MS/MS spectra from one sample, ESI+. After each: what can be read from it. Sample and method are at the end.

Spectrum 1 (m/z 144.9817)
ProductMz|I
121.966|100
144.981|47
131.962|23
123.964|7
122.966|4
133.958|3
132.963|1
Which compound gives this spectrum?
Likely inorganic or metal-containing ion. (p = 0.80). Elutes at 5.2 min.

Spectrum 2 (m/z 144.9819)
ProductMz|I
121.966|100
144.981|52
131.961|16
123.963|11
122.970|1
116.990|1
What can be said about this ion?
Likely inorganic or metal-containing ion. (p = 0.80). Elutes at 5.2 min.

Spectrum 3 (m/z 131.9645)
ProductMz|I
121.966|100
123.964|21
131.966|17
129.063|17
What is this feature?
Likely inorganic or metal-containing ion. This scan alone may not settle the call. (p = 0.77). Elutes at 5.2 min.

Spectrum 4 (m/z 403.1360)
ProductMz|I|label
403.140|100|C21H23O8+ (precursor)
373.092|87|C19H17O8+
183.029|24|C8H7O5+
355.088|19|
211.027|16|
374.093|13|
358.065|12|
388.109|12|
327.089|10|
314.071|8|
313.026|8|
330.081|7|
316.035|7|
181.047|6|
347.179|6|
284.061|6|
189.056|6|
345.092|6|
165.028|6|
193.120|6|
387.114|6|
312.050|5|
What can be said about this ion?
Tentatively Nobiletin, COc1ccc(-c2cc(=O)c3c(OC)c(OC)c(OC)c(OC)c3o2)cc1OC or a related isomer (C21H22O8, [M+H]+). (p = 0.58). Elutes at 5.2 min.
Possible structures for C21H22O8 [M+H]+ (probability): Nobiletin, COc1ccc(-c2cc(=O)c3c(OC)c(OC)c(OC)c(OC)c3o2)cc1OC, p=11%; COc1ccc(OC)c(-c2cc(=O)c3c(OC)c(OC)c(OC)c(OC)c3o2)c1, p=4%; Hexamethylquercetagetin, COc1ccc(-c2oc3cc(OC)c(OC)c(OC)c3c(=O)c2OC)cc1OC, p=4%; something else, p=81%

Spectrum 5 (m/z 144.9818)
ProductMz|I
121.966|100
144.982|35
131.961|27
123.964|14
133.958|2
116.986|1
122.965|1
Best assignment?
Likely inorganic or metal-containing ion. (p = 0.80). Elutes at 5.2 min.

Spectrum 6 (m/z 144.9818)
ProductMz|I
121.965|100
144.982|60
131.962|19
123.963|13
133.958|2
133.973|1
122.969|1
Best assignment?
Likely inorganic or metal-containing ion. (p = 0.80). Elutes at 5.3 min.

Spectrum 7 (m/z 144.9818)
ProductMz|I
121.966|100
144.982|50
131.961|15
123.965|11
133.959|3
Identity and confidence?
Likely inorganic or metal-containing ion. (p = 0.80). Elutes at 5.3 min.

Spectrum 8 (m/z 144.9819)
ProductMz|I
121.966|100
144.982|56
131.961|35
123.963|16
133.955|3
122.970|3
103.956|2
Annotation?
Likely inorganic or metal-containing ion. (p = 0.80). Elutes at 5.3 min.

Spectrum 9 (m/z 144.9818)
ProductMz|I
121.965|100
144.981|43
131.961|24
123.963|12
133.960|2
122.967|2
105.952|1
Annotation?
Likely inorganic or metal-containing ion. (p = 0.80). Elutes at 5.3 min.

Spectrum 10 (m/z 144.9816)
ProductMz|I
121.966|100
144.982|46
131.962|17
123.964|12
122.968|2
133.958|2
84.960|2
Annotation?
Likely inorganic or metal-containing ion. (p = 0.80). Elutes at 5.3 min.

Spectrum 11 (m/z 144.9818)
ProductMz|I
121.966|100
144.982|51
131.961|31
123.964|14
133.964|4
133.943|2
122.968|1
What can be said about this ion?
Likely inorganic or metal-containing ion. (p = 0.80). Elutes at 5.3 min.

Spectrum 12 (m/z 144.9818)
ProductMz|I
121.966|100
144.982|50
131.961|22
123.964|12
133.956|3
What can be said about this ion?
Likely inorganic or metal-containing ion. (p = 0.80). Elutes at 5.3 min.

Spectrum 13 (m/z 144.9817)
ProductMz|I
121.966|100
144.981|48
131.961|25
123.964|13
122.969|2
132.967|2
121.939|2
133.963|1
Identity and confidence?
Likely inorganic or metal-containing ion. (p = 0.80). Elutes at 5.4 min.

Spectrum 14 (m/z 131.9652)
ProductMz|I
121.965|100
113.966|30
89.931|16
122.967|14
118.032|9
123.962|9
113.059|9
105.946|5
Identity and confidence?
Likely inorganic or metal-containing ion. This scan alone may not settle the call. (p = 0.72). Elutes at 5.4 min.

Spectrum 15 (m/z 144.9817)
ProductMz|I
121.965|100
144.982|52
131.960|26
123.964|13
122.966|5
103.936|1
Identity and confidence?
Likely inorganic or metal-containing ion. (p = 0.80). Elutes at 5.4 min.

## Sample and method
Sample origin: Citrus sinensis
Mass spectrometer: maXis 4G
Preparation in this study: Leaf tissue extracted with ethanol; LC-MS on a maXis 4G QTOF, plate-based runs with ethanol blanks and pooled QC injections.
Extract: ethanol
Material: leaf
Strain: Valencia orange
Data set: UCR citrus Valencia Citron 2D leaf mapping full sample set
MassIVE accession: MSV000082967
